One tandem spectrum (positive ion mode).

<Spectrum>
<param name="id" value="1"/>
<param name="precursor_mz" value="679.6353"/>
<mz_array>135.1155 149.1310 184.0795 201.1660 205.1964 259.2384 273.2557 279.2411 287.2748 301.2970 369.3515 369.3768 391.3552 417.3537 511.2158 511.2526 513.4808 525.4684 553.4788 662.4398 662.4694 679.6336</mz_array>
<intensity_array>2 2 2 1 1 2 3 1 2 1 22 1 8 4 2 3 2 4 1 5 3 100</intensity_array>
<assignment>"" "" "" "" "" "" "C20H33+" "" "C21H35+" "" "C27H45+" "" "C26H47O2+" "" "" "" "" "C36H61O2+" "" "" "" "precursor"</assignment>
</Spectrum>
Tentatively the lipid CE 20:1 (C47H82O2, [M+H]+). Estimated probability 0.53. Observed at 674 s.

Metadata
Source: Homo sapiens
Sample: time: 24 hours; method: positive mode QTOF; genotype: TM6SF2 E167K overexpression; material: cells; medium: delipidated serum DMEM; dose: 200 uM; treatment: BSA-oleic acid; strain: HuH-7_Lok
Title: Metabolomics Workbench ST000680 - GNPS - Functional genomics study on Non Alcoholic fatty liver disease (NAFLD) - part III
